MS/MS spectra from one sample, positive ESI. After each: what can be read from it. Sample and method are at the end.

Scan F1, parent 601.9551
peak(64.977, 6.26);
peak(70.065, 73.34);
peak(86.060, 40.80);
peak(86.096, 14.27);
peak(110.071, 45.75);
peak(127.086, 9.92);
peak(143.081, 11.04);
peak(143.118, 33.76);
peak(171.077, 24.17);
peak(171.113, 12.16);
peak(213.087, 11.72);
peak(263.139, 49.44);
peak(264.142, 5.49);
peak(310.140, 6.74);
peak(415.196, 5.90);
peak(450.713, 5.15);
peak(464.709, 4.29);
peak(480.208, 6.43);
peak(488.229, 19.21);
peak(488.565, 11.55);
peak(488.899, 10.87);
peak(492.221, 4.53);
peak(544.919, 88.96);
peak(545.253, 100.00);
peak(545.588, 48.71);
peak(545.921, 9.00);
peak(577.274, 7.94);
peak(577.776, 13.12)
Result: Fragments with one fitting formula: 171.113 C8H15N2O2+, 171.077 C7H11N2O3+, 143.118 C7H15N2O+, 143.081 C6H11N2O2+, 127.086 C6H11N2O+, 110.071 C5H8N3+, 86.096 C5H12N+, 86.060 C4H8NO+, 70.065 C4H8N+. Commonly read as 110.071 (histidine immonium), 70.065 (proline immonium), though other structures fit.

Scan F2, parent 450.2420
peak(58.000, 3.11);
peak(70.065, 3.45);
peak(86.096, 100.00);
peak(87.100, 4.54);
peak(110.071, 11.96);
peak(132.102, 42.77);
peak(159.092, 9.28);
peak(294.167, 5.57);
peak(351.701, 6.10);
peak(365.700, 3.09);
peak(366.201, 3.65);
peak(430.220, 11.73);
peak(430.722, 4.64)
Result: Fragments with one fitting formula: 159.092 C10H11N2+, 132.102 C6H14NO2+, 110.071 C5H8N3+, 86.096 C5H12N+. Commonly read as 86.096 (leucine or isoleucine immonium), though other structures fit. Candidate ion formulas, none certain: C23H36N3O4S+ (score 0.15, explains 53%).

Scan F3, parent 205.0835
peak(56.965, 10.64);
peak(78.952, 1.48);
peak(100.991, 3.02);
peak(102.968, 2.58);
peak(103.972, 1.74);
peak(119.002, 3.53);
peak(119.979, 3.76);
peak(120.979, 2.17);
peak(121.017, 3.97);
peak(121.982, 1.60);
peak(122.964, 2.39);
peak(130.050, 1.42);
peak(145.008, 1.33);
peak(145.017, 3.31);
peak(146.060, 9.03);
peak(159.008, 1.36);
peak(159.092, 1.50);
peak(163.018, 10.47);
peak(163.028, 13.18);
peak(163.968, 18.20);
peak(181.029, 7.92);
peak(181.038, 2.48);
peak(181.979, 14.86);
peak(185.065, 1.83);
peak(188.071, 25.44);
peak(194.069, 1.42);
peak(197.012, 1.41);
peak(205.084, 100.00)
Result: Fragments with one fitting formula: 159.092 C10H11N2+, 130.050 C5H8NO3+.
